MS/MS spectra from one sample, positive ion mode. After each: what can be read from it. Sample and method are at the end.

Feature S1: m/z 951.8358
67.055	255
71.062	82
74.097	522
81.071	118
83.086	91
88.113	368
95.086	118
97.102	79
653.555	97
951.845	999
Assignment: Composition C60H112NaO6+; not identified further. This ion alone may not settle the call. RT = 13.9 min

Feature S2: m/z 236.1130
57.034	94	C3H5O+ (loss of C6H13NO5)
95.050	26
104.071	33
113.060	84	C6H9O2+ (loss of C3H9NO4)
117.055	37
141.001	106
159.065	999	C7H11O4+ (loss of C2H7NO2)
160.069	35
195.037	26
219.048	204
Assignment: Likely triacetin, CC(=O)OCC(COC(C)=O)OC(C)=O or a close isomer (C9H14O6, [M+NH4]+). RT = 13.9 min.
Candidates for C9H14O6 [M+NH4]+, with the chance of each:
triacetin, CC(=O)OCC(COC(C)=O)OC(C)=O 0.41
1,1-diacetyloxypropan-2-yl acetate, CC(=O)OC(C)C(OC(C)=O)OC(C)=O 0.04
something else 0.55

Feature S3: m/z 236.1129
57.034	78	C3H5O+ (loss of C6H13NO5)
95.050	27
113.060	58	C6H9O2+ (loss of C3H9NO4)
116.968	91
117.055	55	C5H9O3+ (loss of C4H9NO3)
141.001	133
159.065	999	C7H11O4+ (loss of C2H7NO2)
160.069	59
195.037	70
219.047	236
Assignment: Likely triacetin, CC(=O)OCC(COC(C)=O)OC(C)=O or a close isomer (C9H14O6, [M+NH4]+). RT = 16.3 min.
Candidates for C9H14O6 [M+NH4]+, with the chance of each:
triacetin, CC(=O)OCC(COC(C)=O)OC(C)=O 0.41
1,1-diacetyloxypropan-2-yl acetate, CC(=O)OC(C)C(OC(C)=O)OC(C)=O 0.04
something else 0.55

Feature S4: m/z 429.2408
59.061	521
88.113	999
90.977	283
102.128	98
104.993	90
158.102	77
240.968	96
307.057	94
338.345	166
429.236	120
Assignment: Fragments with one fitting formula: 102.128 C6H16N+, 88.113 C5H14N+, 59.061 C2H7N2+. RT = 16.6 min

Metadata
Sample origin: Homo sapiens
This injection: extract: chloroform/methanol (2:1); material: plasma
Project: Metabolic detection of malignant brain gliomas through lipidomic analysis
Keywords: Malignant brain gliomas, Lipidomics
Repository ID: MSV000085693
